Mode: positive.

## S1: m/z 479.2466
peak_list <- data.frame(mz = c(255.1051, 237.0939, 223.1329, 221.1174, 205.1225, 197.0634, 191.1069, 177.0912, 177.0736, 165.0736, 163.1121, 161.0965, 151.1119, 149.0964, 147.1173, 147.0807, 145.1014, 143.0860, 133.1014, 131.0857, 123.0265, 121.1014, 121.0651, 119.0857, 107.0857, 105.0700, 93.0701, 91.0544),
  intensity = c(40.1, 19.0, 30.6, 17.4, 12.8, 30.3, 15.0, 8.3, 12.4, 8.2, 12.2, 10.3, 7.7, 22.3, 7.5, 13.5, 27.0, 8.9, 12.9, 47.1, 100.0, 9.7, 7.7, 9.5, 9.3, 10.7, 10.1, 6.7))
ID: Tentative formulas, best first: C26H39O6S+, score 0.84. If right, neutral C26H38O6S, [M+H]+. If C26H39O6S+: peaks explained: 255.1051 C13H19O3S+, 237.0939 C13H17O2S+, 223.1329 C13H19O3+, 221.1174 C13H17O3+, 205.1225 C13H17O2+, 197.0634 C10H13O2S+, 191.1069 C12H15O2+, 177.0912 C11H13O2+, 177.0736 C11H13S+, 165.0736 C10H13S+, 163.1121 C11H15O+, 161.0965 C11H13O+, 151.1119 C10H15O+, 149.0964 C10H13O+, 147.1173 C11H15+, 147.0807 C10H11O+, 145.1014 C11H13+, 143.0860 C11H11+, 133.1014 C10H13+, 131.0857 C10H11+, 123.0265 C7H7S+, 121.1014 C9H13+, 121.0651 C8H9O+, 119.0857 C9H11+, 107.0857 C8H11+, 105.0700 C8H9+, 93.0701 C7H9+, 91.0544 C7H7+. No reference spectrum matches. It comes off at 10.0 min.

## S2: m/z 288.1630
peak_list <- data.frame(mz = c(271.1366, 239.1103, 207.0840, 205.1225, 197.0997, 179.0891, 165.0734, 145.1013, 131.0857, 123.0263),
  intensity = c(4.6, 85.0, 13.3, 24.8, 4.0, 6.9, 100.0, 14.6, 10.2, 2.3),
  ion = c("C14H23O3S+ (NH3 lost)", "C13H19O2S+ (CH7NO lost)", "C12H15OS+ (C2H11NO2 lost)", "C13H17O2+ (CH9NOS lost)", "C11H17OS+ (C3H9NO2 lost)", "C11H15S+ (C3H11NO3 lost)", NA, "C11H13+ (C3H13NO3S lost)", "C10H11+ (C4H15NO3S lost)", NA))
ID: Best ion formula, uncertain: C14H26NO3S+. This ion alone may not settle the call. (p = 0.66). It comes off at 10.1 min.

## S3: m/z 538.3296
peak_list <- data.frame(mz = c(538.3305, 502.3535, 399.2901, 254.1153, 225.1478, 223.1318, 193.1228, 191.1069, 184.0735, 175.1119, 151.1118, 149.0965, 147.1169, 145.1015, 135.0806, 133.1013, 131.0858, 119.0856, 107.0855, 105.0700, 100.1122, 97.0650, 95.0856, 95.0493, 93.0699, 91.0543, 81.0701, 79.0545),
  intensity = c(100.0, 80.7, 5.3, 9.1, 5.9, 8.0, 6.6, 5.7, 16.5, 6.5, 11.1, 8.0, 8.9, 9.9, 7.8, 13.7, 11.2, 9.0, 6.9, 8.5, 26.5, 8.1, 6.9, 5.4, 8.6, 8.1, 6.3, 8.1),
  ion = c("precursor", NA, "C26H39O3+ (C3H10NO3P lost)", "C9H21NO5P+", NA, NA, "C12H17O2+", "C12H15O2+", "C5H15NO4P+", "C12H15O+", "C10H15O+", "C10H13O+", "C11H15+", "C11H13+", "C9H11O+", "C10H13+", "C10H11+", "C9H11+", "C8H11+", "C8H9+", "C6H14N+", "C6H9O+", "C7H11+", "C6H7O+", "C7H9+", "C7H7+", "C6H9+", "C6H7+"))
ID: Best ion formula, uncertain: C29H49NO6P+. This ion alone may not settle the call. (p = 0.67). It comes off at 10.0 min.

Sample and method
Source given for the study: Ocean Environmental Samples
Mass spectrometer: Q Exactive
Setting: ocean, CCE P2107 cruise
Method: Q Exactive
Study: 220420 CCEP2107JA EnvMetabOrbi
Keywords: Ocean
MassIVE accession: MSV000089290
